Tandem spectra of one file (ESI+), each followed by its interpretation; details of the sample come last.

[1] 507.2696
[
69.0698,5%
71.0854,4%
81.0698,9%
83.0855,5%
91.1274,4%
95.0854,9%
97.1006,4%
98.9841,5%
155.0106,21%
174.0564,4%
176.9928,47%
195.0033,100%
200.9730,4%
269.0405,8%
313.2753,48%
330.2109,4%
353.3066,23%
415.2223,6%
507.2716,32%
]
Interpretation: Likely the lipid LPG 16:0 (C22H45O9P, [M+Na]+). (p = 0.84). Observed at 608 s.
Peak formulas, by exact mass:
69.0698: C5H9+
71.0854: C5H11+
81.0698: C6H9+
83.0855: C6H11+
95.0854: C7H11+
176.9928: C3H7NaO5P+
195.0033: C3H9NaO6P+
269.0405: C6H15NaO8P+
313.2753: C19H37O3+
507.2716: precursor

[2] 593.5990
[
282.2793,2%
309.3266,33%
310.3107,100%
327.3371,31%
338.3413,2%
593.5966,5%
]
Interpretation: [M+H]+ of C38H76N2O2; probably CCCCCCCCCCCCCCCCCC(=O)NCCNC(=O)CCCCCCCCCCCCCCCCC or a near isomer. Class: Fatty Acyls. (p = 0.75). Observed at 627 s.
Peak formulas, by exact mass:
309.3266: C20H41N2+
310.3107: C20H40NO+
327.3371: C20H43N2O+
593.5966: precursor
Chance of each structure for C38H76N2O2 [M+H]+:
CCCCCCCCCCCCCCCCCC(=O)NCCNC(=O)CCCCCCCCCCCCCCCCC: 75%
something else: 25%

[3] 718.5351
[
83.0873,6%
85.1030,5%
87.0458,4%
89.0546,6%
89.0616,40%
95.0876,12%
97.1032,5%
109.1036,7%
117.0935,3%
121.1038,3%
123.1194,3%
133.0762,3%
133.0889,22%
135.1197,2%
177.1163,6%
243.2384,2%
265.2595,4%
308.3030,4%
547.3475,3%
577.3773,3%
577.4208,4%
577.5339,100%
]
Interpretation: Best ion formula, uncertain: C35H76NO13+. This scan alone may not settle the call. Much of the strong signal is not assigned to this ion. Observed at 631 s.

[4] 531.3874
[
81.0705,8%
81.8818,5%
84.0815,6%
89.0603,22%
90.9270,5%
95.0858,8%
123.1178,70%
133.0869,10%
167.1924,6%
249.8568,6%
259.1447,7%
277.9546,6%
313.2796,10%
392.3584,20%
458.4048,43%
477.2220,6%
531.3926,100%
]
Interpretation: Low-mass fragments fit 95.0858 C7H11+, 89.0603 C4H9O2+, 84.0815 C5H10N+, 81.0705 C6H9+. Often a marker: 89.0603 (polyethylene glycol unit); isomers are possible. Formula: undetermined. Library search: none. Observed at 634 s.

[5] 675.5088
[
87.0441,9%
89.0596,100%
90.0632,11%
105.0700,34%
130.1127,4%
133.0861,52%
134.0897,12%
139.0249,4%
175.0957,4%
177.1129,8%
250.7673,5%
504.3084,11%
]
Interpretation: [M+NH4]+ of C33H68O12; a weak lead is PPG (11), CC(O)COC(C)COC(C)COC(C)COC(C)COC(C)COC(C)COC(C)COC(C)COC(C)COC(C)CO or something close to it. The selected precursor is its M+1 isotope peak. (p = 0.68). Observed at 635 s.

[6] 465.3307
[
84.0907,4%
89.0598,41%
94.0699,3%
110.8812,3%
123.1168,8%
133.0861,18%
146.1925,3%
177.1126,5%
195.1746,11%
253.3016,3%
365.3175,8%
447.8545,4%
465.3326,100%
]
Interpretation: Best ion formula, uncertain: C24H46N2NaO5+. Another ion of the same compound would help confirm this. (p = 0.74). Observed at 635 s.
Peak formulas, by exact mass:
123.1168: C9H15+
195.1746: C13H23O+
365.3175: C22H41N2O2+
465.3326: precursor

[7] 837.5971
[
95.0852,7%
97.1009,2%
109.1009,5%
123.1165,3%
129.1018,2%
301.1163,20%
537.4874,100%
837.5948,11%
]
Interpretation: Likely formula C43H85N2O11P ([M+H]+, ion C43H86N2O11P+). (p = 0.80). Observed at 645 s.
Peak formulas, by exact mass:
95.0852: C7H11+
109.1009: C8H13+
301.1163: C9H22N2O7P+
537.4874: C34H65O4+
837.5948: precursor
Chance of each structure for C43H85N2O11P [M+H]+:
CCCCCCCCCCCCCCCC(=O)OC(COC(=O)CCCCCCCCCCCCCC)COP(=O)(O)OCC(O)COC(=O)C(N)CCCCN: 17%
CCCCCCCCCCCCCCCC(=O)OCC(COP(=O)(O)OCC(O)COC(=O)C(N)CCCCN)OC(=O)CCCCCCCCCCCCCC (in silico): 6%
something else: 77%

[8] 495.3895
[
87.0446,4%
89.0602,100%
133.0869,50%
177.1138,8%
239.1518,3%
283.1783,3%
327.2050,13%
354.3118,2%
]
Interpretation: Likely formula C26H54O8 ([M+H]+, ion C26H55O8+). This scan alone may not settle the call. (p = 0.92). Observed at 649 s.
Peak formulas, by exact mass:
87.0446: C4H7O2+
89.0602: C4H9O2+
Chance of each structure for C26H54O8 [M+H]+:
Dodecylheptaglycol, CCCCCCCCCCCCOCCOCCOCCOCCOCCOCCOCCO: 44%
something else: 56%

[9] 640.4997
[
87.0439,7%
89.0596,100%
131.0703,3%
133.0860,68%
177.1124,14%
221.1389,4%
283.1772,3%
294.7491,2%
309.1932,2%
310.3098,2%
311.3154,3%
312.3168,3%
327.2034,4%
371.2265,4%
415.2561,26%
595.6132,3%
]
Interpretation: Likely formula C33H66O10 ([M+NH4]+, ion C33H70NO10+). (p = 0.79). Observed at 664 s.
Peak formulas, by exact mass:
87.0439: C4H7O2+
89.0596: C4H9O2+
415.2561: C18H39O10+

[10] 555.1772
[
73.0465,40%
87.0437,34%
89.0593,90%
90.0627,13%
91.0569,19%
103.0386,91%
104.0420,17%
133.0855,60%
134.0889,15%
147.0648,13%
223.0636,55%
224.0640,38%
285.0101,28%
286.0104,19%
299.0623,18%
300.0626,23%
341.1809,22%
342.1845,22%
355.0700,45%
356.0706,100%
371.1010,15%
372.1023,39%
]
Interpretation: Low-mass fragments fit 103.0386 C4H7O3+, 89.0593 C4H9O2+, 87.0437 C4H7O2+. Often a marker: 89.0593 (polyethylene glycol unit); isomers are possible. Formula: undetermined. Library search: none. Observed at 675 s.

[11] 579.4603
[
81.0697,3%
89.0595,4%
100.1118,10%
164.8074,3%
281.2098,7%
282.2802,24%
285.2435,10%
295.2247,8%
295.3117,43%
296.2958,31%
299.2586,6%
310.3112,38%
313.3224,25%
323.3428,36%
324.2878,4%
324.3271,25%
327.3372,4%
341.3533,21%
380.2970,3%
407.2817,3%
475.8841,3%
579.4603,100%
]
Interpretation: Low-mass fragments fit 100.1118 C6H14N+, 89.0595 C4H9O2+, 81.0697 C6H9+. Formula: undetermined. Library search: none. Observed at 685 s.

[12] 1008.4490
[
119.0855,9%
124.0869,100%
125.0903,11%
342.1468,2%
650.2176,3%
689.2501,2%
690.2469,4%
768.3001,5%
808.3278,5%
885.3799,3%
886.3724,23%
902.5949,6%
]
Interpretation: Low-mass fragments fit 124.0869 C6H10N3+, 119.0855 C9H11+. Formula: undetermined. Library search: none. Observed at 688 s.

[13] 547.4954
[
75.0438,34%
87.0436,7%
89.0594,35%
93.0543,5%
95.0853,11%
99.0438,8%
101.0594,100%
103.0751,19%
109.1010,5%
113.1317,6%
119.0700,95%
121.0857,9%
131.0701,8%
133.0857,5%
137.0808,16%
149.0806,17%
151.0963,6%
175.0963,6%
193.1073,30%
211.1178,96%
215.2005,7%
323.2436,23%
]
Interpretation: Best ion formula, uncertain: C32H67O6+. Another ion of the same compound would help confirm this. (p = 0.71). Observed at 696 s.
Peak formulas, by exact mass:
75.0438: C3H7O2+
87.0436: C4H7O2+
93.0543: C3H9O3+
95.0853: C7H11+
99.0438: C5H7O2+
101.0594: C5H9O2+
103.0751: C5H11O2+
109.1010: C8H13+
113.1317: C8H17+
119.0700: C5H11O3+
121.0857: C5H13O3+
131.0701: C6H11O3+
137.0808: C5H13O4+
149.0806: C6H13O4+
151.0963: C6H15O4+
175.0963: C8H15O4+
193.1073: C8H17O5+
211.1178: C8H19O6+
215.2005: C13H27O2+
323.2436: C16H35O6+

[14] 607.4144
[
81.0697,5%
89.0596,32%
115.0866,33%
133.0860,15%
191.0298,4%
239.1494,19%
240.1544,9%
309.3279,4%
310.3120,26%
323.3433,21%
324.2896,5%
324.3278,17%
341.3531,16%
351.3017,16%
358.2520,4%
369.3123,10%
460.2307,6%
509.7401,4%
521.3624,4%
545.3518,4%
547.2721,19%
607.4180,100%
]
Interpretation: Low-mass fragments fit 115.0866 C5H11N2O+, 89.0596 C4H9O2+, 81.0697 C6H9+. Often a marker: 89.0596 (polyethylene glycol unit); isomers are possible. Formula: undetermined. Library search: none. Observed at 705 s.

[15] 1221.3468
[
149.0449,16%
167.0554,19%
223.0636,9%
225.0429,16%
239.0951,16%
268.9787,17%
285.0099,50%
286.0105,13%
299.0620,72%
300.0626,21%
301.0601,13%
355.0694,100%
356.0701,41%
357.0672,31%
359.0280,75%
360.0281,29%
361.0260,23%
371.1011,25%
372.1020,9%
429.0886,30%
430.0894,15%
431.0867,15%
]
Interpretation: Reads as siloxane background ion. (p = 0.95). Observed at 706 s.

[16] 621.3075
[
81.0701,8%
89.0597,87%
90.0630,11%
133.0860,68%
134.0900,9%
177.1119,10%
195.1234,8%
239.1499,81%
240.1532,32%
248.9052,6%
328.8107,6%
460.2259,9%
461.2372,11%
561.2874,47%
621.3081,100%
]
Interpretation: Mass differences fit C2H4O2 to 561.2874. Low-mass fragments fit 89.0597 C4H9O2+, 81.0701 C6H9+. Often a marker: 89.0597 (polyethylene glycol unit); isomers are possible. Formula: undetermined. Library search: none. Observed at 715 s.

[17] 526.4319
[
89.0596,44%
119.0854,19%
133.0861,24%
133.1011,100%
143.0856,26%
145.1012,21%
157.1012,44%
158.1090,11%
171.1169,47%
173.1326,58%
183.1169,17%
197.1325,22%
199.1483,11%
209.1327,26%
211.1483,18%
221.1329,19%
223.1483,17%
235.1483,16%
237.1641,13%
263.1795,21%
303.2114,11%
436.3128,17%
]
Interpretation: Likely formula C27H56O8 ([M+NH4]+, ion C27H60NO8+). Class: Organooxygen compounds. This scan alone may not settle the call. (p = 0.91). Observed at 719 s.
Peak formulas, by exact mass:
119.0854: C9H11+
143.0856: C11H11+
145.1012: C11H13+
157.1012: C12H13+
158.1090: C12H14+•
171.1169: C13H15+
173.1326: C13H17+
183.1169: C14H15+
197.1325: C15H17+
199.1483: C15H19+
209.1327: C16H17+
211.1483: C16H19+
223.1483: C17H19+
237.1641: C18H21+
Chance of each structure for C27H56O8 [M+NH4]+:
CCCCCCCCCCCCCOCCOCCOCCOCCOCCOCCOCCO: 17%
CCCCCCCCCCCC(C)OCCOCCOCCOCCOCCOCCOCCO (in silico): 9%
something else: 74%

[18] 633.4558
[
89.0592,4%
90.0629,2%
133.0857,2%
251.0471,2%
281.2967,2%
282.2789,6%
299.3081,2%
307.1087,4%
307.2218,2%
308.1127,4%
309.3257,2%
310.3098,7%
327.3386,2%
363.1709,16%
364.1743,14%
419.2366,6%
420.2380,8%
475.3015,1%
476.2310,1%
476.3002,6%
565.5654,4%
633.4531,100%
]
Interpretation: Best ion formula, uncertain: C32H66NaO10+. Another ion of the same compound would help confirm this. Observed at 720 s.

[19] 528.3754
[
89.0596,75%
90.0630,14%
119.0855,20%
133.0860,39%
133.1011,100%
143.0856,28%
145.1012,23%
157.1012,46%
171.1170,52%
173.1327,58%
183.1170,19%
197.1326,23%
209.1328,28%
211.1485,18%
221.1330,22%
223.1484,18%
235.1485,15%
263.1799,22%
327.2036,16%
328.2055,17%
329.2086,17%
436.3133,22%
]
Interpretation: Low-mass fragments fit 173.1327 C13H17+, 171.1170 C13H15+, 157.1012 C12H13+, 145.1012 C11H13+, 143.0856 C11H11+, 119.0855 C9H11+, 89.0596 C4H9O2+. Often a marker: 89.0596 (polyethylene glycol unit); isomers are possible. Formula: undetermined. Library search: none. Observed at 725 s.

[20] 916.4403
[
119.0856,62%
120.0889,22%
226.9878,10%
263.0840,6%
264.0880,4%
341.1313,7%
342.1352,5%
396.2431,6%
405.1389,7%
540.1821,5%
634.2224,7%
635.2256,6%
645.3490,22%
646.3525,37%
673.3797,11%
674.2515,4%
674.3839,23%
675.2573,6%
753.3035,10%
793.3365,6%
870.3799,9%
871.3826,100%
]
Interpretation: Mass differences fit C2H7N to 871.3826. Low-mass fragments fit 119.0856 C9H11+. Formula: undetermined. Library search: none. Observed at 736 s.

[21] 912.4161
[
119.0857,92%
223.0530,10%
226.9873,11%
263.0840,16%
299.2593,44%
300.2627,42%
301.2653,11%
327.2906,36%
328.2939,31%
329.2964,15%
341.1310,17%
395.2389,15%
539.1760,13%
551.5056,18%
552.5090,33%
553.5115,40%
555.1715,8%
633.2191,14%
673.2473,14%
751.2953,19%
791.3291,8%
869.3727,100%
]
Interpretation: Low-mass fragments fit 119.0857 C9H11+. Formula: undetermined. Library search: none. Observed at 737 s.

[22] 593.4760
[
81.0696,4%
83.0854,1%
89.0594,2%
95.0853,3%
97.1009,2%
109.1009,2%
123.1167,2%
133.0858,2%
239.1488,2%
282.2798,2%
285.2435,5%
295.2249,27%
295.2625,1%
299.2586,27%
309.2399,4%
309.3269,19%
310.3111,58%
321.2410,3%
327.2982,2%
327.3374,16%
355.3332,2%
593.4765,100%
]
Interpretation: Low-mass fragments fit 95.0853 C7H11+, 81.0696 C6H9+. Formula: undetermined. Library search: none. Observed at 740 s.

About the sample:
Acquired on: Orbitrap ID-X
Run type: blank
Method: Orbitrap ID-X LC-MS/MS
Data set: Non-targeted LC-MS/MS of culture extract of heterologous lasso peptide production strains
